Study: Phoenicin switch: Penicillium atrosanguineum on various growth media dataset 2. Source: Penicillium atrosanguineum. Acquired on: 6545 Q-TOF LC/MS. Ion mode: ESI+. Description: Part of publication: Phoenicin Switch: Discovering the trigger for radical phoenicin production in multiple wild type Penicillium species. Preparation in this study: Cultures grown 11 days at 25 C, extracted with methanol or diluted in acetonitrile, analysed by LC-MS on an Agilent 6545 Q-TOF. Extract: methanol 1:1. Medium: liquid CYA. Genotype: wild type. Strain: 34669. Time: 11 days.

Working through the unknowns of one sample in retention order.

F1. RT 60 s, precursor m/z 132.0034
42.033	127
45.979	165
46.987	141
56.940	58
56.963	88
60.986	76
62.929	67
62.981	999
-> Likely inorganic or metal-containing ion.

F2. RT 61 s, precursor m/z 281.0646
55.018	267 = C3H3O+
68.996	341 = C3HO2+
77.038	242 = C6H5+
79.053	770 = C6H7+
91.054	999 = C7H7+ loss of C6H6O7
103.054	312 = C8H7+ loss of C5H6O7
105.033	207 = C7H5O+ loss of C6H8O6
105.069	374 = C8H9+ loss of C5H4O7
115.054	863 = C9H7+ loss of C4H6O7
119.049	520 = C8H7O+ loss of C5H6O6
121.064	767 = C8H9O+ loss of C5H4O6
131.049	485 = C9H7O+ loss of C4H6O6
135.043	191 = C8H7O2+ loss of C5H6O5
143.048	565 = C10H7O+ loss of C3H6O6
147.046	213 = C9H7O2+ loss of C4H6O5
161.058	200 = C10H9O2+ loss of C3H4O5
171.043	385 = C11H7O2+ loss of C2H6O5
175.038	765 = C10H7O3+ loss of C3H6O4
187.039	298 = C11H7O3+ loss of C2H6O4
189.054	644 = C11H9O3+ loss of C2H4O4
199.038	266 = C12H7O3+ loss of CH6O4
217.050	494 = C12H9O4+ loss of CH2O2 + H2O
-> C13H13O7+; most likely C13H12O7 as [M+H]+. No structure assigned.

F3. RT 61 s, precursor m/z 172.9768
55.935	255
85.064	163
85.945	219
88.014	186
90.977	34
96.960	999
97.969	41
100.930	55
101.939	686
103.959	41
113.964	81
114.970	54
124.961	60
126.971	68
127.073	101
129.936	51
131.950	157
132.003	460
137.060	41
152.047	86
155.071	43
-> Likely inorganic or metal-containing ion.

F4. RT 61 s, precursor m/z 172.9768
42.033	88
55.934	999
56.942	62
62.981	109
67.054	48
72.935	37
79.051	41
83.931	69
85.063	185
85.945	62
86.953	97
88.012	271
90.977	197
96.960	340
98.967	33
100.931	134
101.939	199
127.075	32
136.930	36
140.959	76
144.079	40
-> Likely inorganic or metal-containing ion.

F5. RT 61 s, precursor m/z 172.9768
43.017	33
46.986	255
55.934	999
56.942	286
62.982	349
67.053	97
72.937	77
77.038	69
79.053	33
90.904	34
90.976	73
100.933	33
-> Likely inorganic or metal-containing ion.

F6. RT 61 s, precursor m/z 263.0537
43.017	999 = C2H3O+
55.018	229 = C3H3O+
85.030	581
91.055	128 = C7H7+ loss of C6H4O6
93.032	226 = C6H5O+ loss of C7H6O5
107.050	94 = C7H7O+ loss of C6H4O5
121.063	338
123.044	122 = C7H7O2+ loss of C6H4O4
131.049	323 = C9H7O+ loss of C4H4O5
135.046	110
147.043	85 = C9H7O2+ loss of C4H4O4
151.038	671 = C8H7O3+ loss of C5H4O3
157.026	210
157.977	183
175.038	134 = C10H7O3+ loss of C3H4O3
179.034	818 = C9H7O4+ loss of C4H4O2
187.040	104 = C11H7O3+ loss of C2H4O3
189.055	346 = C11H9O3+ loss of C2H2O3
198.979	116
217.049	688 = C12H9O4+ loss of CH2O2
217.131	79
227.033	231 = C13H7O4+ loss of 2 H2O
-> Tentative composition C13H11O6+.
Possible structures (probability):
4-hydroxy-6-[2-(2,4,5-trihydroxyphenyl)ethenyl]pyran-2-one, O=c1cc(O)cc(C=Cc2cc(O)c(O)cc2O)o1 as [M+H]+, p=0.10
Arthrinone, COc1cc(O)c2c(c1)C(O)C13COC(O)C1(O3)C2=O as [M+H-H2O]+, p=0.04
not listed, p=0.86

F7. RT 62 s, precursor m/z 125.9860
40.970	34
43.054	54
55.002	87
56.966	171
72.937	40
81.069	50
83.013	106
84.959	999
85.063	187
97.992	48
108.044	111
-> Likely inorganic or metal-containing ion.

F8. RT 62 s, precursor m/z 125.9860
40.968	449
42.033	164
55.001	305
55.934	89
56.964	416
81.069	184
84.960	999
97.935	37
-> Likely inorganic or metal-containing ion.

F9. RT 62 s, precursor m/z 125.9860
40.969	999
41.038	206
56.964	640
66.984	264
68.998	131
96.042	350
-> Likely inorganic or metal-containing ion. A better scan would help confirm this.

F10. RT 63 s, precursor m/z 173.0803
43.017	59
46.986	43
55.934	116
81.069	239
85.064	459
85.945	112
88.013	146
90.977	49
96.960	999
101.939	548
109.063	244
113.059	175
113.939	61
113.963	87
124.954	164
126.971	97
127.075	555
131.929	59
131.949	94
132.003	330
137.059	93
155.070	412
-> Ion formula C8H13O4+; adduct and structure open. A better scan would help confirm this. Some main peaks are unassigned, so the spectrum may be mixed.

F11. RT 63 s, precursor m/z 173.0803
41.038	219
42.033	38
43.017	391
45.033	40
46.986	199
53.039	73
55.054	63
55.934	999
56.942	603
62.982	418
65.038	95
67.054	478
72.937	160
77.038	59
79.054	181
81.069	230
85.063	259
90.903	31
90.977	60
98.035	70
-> C8H13O4+; most likely C8H12O4 as [M+H]+. No structure assigned. Some main peaks are unassigned, so the spectrum may be mixed.

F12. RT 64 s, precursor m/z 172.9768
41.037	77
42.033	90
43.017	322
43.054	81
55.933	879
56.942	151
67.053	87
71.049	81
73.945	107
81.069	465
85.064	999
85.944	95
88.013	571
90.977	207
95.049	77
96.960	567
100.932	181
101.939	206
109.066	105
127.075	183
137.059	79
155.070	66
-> Likely iron adduct ion: FeC4H7NO3+.

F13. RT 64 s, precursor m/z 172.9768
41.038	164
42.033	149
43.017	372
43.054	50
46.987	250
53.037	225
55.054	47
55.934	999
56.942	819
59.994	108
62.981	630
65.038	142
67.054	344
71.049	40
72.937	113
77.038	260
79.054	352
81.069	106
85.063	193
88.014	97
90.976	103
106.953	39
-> Likely iron adduct ion: FeC4H7NO3+.

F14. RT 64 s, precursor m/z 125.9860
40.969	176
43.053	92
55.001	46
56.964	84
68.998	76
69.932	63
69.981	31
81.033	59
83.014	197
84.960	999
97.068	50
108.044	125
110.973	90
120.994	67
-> Likely calcium adduct ion: CaC3H4NO2+.

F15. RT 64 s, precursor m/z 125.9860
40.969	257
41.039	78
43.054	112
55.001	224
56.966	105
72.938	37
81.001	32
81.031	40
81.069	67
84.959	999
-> Likely inorganic or metal-containing ion.
